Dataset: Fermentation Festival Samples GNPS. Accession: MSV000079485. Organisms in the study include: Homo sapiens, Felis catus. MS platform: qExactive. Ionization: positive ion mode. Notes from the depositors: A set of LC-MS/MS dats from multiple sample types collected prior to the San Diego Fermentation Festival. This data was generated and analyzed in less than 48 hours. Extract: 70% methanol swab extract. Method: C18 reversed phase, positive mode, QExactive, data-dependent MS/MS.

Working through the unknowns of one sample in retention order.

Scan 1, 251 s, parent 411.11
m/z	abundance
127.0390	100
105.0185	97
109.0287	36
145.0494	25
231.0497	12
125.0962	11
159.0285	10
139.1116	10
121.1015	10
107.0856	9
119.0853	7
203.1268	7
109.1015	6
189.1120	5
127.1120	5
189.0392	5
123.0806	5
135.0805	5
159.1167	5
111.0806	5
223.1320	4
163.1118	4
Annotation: By mass alone: 139.1116 C9H15O+, 127.1120 C8H15O+, 127.0390 C6H7O3+, 125.0962 C8H13O+, 119.0853 C9H11+, 109.1015 C8H13+, 109.0287 C6H5O2+, 107.0856 C8H11+, 105.0185 C3H5O4+.

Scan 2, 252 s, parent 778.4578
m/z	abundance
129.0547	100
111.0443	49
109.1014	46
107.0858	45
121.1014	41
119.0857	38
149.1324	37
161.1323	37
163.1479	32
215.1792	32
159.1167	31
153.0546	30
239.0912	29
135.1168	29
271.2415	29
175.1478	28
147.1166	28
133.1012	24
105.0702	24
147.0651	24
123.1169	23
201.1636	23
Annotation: By mass alone: 163.1479 C12H19+, 161.1323 C12H17+, 159.1167 C12H15+, 153.0546 C8H9O3+, 149.1324 C11H17+, 147.1166 C11H15+, 147.0651 C6H11O4+, 135.1168 C10H15+, 133.1012 C10H13+, 129.0547 C6H9O3+, 123.1169 C9H15+, 119.0857 C9H11+, 111.0443 C6H7O2+, 109.1014 C8H13+, 107.0858 C8H11+, 105.0702 C8H9+.

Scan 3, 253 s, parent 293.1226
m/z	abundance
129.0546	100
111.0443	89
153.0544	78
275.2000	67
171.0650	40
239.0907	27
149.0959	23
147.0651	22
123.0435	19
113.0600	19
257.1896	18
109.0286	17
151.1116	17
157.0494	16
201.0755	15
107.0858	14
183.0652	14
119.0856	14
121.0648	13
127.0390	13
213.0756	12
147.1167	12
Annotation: By mass alone: 147.0651 C6H11O4+, 129.0546 C6H9O3+, 127.0390 C6H7O3+, 121.0648 C8H9O+, 119.0856 C9H11+, 113.0600 C6H9O2+, 111.0443 C6H7O2+, 109.0286 C6H5O2+, 107.0858 C8H11+.

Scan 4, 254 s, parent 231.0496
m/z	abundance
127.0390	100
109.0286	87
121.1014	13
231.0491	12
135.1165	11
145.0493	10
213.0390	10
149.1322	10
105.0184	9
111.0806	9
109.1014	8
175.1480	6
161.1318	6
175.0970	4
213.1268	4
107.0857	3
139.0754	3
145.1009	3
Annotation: By mass alone: 127.0390 C6H7O3+, 109.0286 C6H5O2+, 105.0184 C3H5O4+.

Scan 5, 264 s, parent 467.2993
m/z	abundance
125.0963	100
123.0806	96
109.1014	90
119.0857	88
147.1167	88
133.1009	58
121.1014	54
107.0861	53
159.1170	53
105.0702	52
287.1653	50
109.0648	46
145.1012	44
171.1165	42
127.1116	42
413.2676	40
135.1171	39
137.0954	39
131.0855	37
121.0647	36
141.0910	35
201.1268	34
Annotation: By mass alone: 171.1165 C13H15+, 159.1170 C12H15+, 147.1167 C11H15+, 145.1012 C11H13+, 141.0910 C8H13O2+, 135.1171 C10H15+, 133.1009 C10H13+, 131.0855 C10H11+, 127.1116 C8H15O+, 125.0963 C8H13O+, 123.0806 C8H11O+, 121.0647 C8H9O+, 119.0857 C9H11+, 109.1014 C8H13+, 109.0648 C7H9O+, 107.0861 C8H11+, 105.0702 C8H9+.

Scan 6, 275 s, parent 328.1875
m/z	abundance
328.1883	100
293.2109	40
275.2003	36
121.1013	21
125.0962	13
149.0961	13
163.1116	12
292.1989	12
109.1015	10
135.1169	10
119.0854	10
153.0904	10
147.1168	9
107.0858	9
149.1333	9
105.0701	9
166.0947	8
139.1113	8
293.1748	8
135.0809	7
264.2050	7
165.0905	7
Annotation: By mass alone: 163.1116 C11H15O+, 149.0961 C10H13O+, 147.1168 C11H15+, 135.1169 C10H15+, 135.0809 C9H11O+, 125.0962 C8H13O+, 119.0854 C9H11+, 109.1015 C8H13+, 107.0858 C8H11+, 105.0701 C8H9+.

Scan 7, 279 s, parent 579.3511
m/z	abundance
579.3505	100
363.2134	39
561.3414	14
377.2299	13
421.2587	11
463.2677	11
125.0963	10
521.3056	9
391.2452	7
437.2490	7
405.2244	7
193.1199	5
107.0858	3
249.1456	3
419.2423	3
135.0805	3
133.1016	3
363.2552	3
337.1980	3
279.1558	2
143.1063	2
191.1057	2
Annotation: By mass alone: 143.1063 C8H15O2+, 135.0805 C9H11O+, 133.1016 C10H13+, 125.0963 C8H13O+, 107.0858 C8H11+.

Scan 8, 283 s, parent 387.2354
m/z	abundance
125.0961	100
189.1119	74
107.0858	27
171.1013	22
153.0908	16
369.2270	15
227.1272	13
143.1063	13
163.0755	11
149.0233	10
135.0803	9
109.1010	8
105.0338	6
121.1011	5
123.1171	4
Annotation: By mass alone: 171.1013 C9H15O3+, 143.1063 C8H15O2+, 135.0803 C9H11O+, 125.0961 C8H13O+, 109.1010 C8H13+, 107.0858 C8H11+.

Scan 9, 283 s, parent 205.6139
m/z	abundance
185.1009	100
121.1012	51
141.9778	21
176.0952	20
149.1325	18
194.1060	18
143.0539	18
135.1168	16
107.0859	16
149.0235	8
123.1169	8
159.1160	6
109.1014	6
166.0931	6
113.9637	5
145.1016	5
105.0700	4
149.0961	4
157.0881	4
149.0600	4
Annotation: Not annotated.

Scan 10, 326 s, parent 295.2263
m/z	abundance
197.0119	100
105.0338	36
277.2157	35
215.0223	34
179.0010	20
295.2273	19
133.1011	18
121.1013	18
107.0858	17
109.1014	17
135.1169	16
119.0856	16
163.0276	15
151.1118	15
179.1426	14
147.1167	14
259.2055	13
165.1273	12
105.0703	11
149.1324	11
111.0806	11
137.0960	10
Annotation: By mass alone: 165.1273 C11H17O+, 151.1118 C10H15O+, 149.1324 C11H17+, 147.1167 C11H15+, 137.0960 C9H13O+, 135.1169 C10H15+, 133.1011 C10H13+, 119.0856 C9H11+, 111.0806 C7H11O+, 109.1014 C8H13+, 107.0858 C8H11+, 105.0703 C8H9+.

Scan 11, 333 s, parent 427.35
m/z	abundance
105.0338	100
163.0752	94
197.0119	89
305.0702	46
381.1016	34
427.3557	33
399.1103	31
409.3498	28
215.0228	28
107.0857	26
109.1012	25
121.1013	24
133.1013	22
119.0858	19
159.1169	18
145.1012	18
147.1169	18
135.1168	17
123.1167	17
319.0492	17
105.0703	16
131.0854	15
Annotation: By mass alone: 159.1169 C12H15+, 147.1169 C11H15+, 145.1012 C11H13+, 135.1168 C10H15+, 133.1013 C10H13+, 131.0854 C10H11+, 123.1167 C9H15+, 119.0858 C9H11+, 109.1012 C8H13+, 107.0857 C8H11+, 105.0703 C8H9+.

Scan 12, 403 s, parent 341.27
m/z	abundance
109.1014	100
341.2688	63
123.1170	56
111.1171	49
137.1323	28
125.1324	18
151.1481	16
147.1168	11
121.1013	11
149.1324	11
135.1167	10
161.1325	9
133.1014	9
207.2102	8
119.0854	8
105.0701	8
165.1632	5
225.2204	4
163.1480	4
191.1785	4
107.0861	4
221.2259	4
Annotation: By mass alone: 151.1481 C11H19+, 149.1324 C11H17+, 137.1323 C10H17+, 135.1167 C10H15+, 133.1014 C10H13+, 125.1324 C9H17+, 123.1170 C9H15+, 119.0854 C9H11+, 111.1171 C8H15+, 109.1014 C8H13+, 105.0701 C8H9+.

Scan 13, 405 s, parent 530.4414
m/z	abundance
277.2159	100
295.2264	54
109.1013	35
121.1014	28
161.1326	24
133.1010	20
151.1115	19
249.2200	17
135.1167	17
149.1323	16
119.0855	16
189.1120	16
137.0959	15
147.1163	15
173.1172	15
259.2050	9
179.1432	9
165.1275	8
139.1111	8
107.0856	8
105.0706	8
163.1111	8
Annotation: By mass alone: 173.1172 C9H17O3+, 165.1275 C11H17O+, 161.1326 C12H17+, 151.1115 C10H15O+, 149.1323 C11H17+, 147.1163 C11H15+, 137.0959 C9H13O+, 135.1167 C10H15+, 133.1010 C10H13+, 119.0855 C9H11+, 109.1013 C8H13+, 107.0856 C8H11+.

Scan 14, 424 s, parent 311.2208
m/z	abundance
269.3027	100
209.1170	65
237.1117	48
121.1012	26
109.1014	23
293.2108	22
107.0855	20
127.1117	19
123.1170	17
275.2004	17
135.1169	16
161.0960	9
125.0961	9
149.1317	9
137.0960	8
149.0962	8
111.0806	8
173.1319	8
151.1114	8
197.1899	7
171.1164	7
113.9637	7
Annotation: By mass alone: 151.1114 C10H15O+, 149.1317 C11H17+, 149.0962 C10H13O+, 137.0960 C9H13O+, 135.1169 C10H15+, 127.1117 C8H15O+, 125.0961 C8H13O+, 123.1170 C9H15+, 111.0806 C7H11O+, 109.1014 C8H13+, 107.0855 C8H11+.

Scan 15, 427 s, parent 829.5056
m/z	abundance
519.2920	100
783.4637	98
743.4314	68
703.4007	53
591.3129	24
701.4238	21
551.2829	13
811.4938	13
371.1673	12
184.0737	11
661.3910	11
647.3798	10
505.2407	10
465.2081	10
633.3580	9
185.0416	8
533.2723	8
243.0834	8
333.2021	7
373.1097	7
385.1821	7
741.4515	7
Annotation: Not annotated.

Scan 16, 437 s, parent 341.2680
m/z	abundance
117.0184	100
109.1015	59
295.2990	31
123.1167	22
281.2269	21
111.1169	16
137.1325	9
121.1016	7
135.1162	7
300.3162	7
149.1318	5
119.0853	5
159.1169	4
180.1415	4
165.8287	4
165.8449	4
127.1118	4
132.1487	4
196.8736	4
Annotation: By mass alone: 149.1318 C11H17+, 137.1325 C10H17+, 135.1162 C10H15+, 123.1167 C9H15+, 117.0184 C4H5O4+, 111.1169 C8H15+, 109.1015 C8H13+.

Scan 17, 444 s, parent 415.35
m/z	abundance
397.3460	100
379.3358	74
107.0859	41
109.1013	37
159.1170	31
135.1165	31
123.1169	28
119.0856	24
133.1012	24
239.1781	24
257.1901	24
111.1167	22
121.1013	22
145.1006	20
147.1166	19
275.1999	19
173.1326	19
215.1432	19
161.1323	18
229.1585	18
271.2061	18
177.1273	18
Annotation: By mass alone: 173.1326 C13H17+, 161.1323 C12H17+, 159.1170 C12H15+, 147.1166 C11H15+, 145.1006 C11H13+, 135.1165 C10H15+, 133.1012 C10H13+, 123.1169 C9H15+, 119.0856 C9H11+, 111.1167 C8H15+, 109.1013 C8H13+, 107.0859 C8H11+.

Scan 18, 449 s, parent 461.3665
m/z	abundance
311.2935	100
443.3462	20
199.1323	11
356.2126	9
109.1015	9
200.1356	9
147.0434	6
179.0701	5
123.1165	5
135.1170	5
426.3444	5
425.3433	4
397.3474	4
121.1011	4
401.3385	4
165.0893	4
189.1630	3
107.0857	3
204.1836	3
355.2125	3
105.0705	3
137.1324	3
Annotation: By mass alone: 123.1165 C9H15+, 109.1015 C8H13+.

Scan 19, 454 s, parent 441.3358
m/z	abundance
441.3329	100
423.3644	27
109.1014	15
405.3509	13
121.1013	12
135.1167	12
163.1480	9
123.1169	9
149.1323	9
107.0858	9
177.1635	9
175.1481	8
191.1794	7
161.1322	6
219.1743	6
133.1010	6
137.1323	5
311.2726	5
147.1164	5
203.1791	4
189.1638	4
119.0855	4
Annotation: By mass alone: 163.1480 C12H19+, 161.1322 C12H17+, 149.1323 C11H17+, 147.1164 C11H15+, 137.1323 C10H17+, 135.1167 C10H15+, 133.1010 C10H13+, 123.1169 C9H15+, 119.0855 C9H11+, 109.1014 C8H13+, 107.0858 C8H11+.

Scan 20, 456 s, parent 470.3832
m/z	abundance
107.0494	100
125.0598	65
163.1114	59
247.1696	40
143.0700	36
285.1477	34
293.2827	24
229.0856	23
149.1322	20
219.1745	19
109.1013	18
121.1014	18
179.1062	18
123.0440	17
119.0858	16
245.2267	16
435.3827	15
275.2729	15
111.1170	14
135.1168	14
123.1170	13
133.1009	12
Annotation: By mass alone: 163.1114 C11H15O+, 149.1322 C11H17+, 143.0700 C7H11O3+, 135.1168 C10H15+, 133.1009 C10H13+, 125.0598 C7H9O2+, 123.1170 C9H15+, 123.0440 C7H7O2+, 119.0858 C9H11+, 111.1170 C8H15+, 109.1013 C8H13+, 107.0494 C7H7O+.

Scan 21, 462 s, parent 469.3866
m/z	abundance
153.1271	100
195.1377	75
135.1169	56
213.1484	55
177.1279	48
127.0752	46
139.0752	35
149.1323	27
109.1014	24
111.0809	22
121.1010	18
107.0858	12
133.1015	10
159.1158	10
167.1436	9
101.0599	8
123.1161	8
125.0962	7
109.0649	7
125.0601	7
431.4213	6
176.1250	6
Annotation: By mass alone: 167.1436 C11H19O+, 153.1271 C10H17O+, 149.1323 C11H17+, 135.1169 C10H15+, 133.1015 C10H13+, 127.0752 C7H11O2+, 125.0962 C8H13O+, 125.0601 C7H9O2+, 123.1161 C9H15+, 111.0809 C7H11O+, 109.1014 C8H13+, 109.0649 C7H9O+, 107.0858 C8H11+, 101.0599 C5H9O2+.

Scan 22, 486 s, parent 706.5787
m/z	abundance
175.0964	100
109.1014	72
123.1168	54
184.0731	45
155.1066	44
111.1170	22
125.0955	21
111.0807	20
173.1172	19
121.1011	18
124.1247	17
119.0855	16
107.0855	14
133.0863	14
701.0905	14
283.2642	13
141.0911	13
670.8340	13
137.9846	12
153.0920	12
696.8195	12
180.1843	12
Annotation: By mass alone: 173.1172 C9H17O3+, 155.1066 C9H15O2+, 141.0911 C8H13O2+, 133.0863 C6H13O3+, 123.1168 C9H15+, 119.0855 C9H11+, 111.1170 C8H15+, 111.0807 C7H11O+, 109.1014 C8H13+, 107.0855 C8H11+.
